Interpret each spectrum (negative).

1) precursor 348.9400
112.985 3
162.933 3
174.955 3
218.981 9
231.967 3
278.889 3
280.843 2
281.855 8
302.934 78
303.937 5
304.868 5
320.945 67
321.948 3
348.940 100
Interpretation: Likely inorganic or metal-containing ion. CE 10.

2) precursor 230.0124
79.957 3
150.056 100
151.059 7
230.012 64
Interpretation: [M-H]- of C8H9NO5S, probably Paracetamol sulfate, CC(=O)Nc1ccc(OS(=O)(=O)O)cc1. CE 20.
Structure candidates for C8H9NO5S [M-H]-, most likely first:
- Paracetamol sulfate, CC(=O)Nc1ccc(OS(=O)(=O)O)cc1: 0.86
- none of these: 0.14
Peak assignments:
- 150.056 C8H8NO2- (SO3 lost)
- 230.012 C8H8NO5S- (precursor)

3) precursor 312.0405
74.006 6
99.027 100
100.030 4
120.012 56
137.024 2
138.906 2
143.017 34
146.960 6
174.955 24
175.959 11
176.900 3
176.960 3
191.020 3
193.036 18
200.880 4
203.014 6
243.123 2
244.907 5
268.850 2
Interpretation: No confident match or formula. CE 25.

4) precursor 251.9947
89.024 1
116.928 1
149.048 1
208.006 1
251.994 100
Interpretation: [M+Na-2H]- of C8H9NO5S, probably Paracetamol sulfate, CC(=O)Nc1ccc(OS(=O)(=O)O)cc1. Another ion of the same compound would help confirm this. CE 10.
Peak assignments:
- 89.024 C3H5O3-
- 149.048 C8H7NO2-•
- 251.994 C8H7NNaO5S- (precursor)

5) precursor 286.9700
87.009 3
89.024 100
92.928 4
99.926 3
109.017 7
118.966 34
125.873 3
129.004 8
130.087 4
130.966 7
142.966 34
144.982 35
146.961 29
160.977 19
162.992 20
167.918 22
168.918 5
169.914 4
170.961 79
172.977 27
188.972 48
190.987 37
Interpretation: Likely inorganic or metal-containing ion. CE 50.

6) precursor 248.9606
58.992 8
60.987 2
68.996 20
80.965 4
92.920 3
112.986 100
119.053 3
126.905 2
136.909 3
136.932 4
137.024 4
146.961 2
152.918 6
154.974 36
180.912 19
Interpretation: Likely inorganic or metal-containing ion. CE 30.

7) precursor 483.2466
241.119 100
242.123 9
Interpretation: Best ion formula, uncertain: C22H35N4O8-. CE 20.
Peak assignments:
- 241.119 C11H17N2O4-

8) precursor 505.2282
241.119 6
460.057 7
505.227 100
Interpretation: Best ion formula, uncertain: C22H34N4NaO8-. Another ion of the same compound would help confirm this. CE 10.

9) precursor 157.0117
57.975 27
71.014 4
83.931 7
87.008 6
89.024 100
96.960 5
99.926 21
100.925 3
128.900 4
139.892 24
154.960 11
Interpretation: Fragments with one fitting formula: 89.024 C3H5O3-, 87.008 C3H3O3-. Possible markers: 89.024 (lactate). CE 50.

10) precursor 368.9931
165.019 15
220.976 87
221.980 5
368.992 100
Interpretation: Likely inorganic or metal-containing ion. CE 10.

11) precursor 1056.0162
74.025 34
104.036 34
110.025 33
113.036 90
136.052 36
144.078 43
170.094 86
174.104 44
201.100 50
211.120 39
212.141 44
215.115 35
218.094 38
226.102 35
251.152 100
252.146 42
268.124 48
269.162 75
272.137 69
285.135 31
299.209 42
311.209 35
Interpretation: Fragments with one fitting formula: 110.025 C5H4NO2-, 104.036 C3H6NO3-, 74.025 C2H4NO2-. Possible markers: 74.025 (glycinate). CE 50.

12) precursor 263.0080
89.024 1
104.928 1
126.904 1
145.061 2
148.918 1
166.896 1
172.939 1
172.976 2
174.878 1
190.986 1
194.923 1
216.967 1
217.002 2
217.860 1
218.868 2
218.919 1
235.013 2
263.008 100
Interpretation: Likely inorganic or metal-containing ion. CE 10.

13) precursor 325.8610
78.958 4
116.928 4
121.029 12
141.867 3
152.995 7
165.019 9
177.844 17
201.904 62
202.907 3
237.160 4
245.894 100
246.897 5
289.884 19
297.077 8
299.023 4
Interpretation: Likely inorganic or metal-containing ion. CE 30.

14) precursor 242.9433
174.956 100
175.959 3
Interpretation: Likely inorganic or metal-containing ion. CE 10.

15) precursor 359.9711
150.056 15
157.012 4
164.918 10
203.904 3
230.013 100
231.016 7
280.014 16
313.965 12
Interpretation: Losses from the precursor: CH2O2 to 313.965, SO3 to 280.014. Tentative formulas, best first: C10H12Cl2NO7S- (81% of fragment height). CE 25.

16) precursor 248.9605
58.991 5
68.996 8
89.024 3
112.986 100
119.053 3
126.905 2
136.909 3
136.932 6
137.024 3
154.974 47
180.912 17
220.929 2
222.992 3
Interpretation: Likely inorganic or metal-containing ion. CE 25.

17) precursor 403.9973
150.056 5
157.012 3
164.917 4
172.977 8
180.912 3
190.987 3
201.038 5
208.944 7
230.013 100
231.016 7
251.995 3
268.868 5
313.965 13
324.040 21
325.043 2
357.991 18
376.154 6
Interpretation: Losses from the precursor: CH2O2 to 357.991, SO3 to 324.040. CE 25.

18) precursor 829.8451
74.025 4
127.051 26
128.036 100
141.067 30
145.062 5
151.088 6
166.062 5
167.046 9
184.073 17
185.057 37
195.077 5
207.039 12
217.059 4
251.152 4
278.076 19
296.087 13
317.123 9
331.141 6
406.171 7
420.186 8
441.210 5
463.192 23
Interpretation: Fragments with one fitting formula: 151.088 C8H11N2O-, 145.062 C5H9N2O3-, 141.067 C6H9N2O2-, 128.036 C5H6NO3-, 127.051 C5H7N2O2-. CE 50.

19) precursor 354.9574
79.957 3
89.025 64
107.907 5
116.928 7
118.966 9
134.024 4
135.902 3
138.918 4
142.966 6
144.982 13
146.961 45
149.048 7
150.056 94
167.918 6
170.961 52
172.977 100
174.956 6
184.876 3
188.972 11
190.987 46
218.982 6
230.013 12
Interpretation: Likely inorganic or metal-containing ion. CE 50.

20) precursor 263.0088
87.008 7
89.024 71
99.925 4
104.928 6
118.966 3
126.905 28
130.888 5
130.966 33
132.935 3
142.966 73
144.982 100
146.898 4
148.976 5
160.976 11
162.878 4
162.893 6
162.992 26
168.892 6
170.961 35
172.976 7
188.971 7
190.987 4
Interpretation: Likely inorganic or metal-containing ion. CE 50.

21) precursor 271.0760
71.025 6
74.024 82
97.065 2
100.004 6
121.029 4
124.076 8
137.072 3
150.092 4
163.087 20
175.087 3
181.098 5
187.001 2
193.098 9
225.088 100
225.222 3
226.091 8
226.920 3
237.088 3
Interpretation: Best ion formula, uncertain: C11H15N2O4S-. CE 30.
Peak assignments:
- 71.025 C2H3N2O-
- 74.024 C2H4NO2-
- 100.004 C3H2NO3-
- 124.076 C7H10NO-
- 163.087 C9H11N2O-
- 181.098 C9H13N2O2- (C2H2O2S lost)
- 193.098 C10H13N2O2- (CH2O2S lost)
- 225.088 C10H13N2O4- (CH2S lost)

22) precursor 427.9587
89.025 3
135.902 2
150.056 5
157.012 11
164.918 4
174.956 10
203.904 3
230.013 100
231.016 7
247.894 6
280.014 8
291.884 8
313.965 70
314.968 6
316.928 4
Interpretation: Likely inorganic or metal-containing ion. This scan alone may not settle the call. CE 25.

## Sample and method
Study organism: Homo sapiens
Title: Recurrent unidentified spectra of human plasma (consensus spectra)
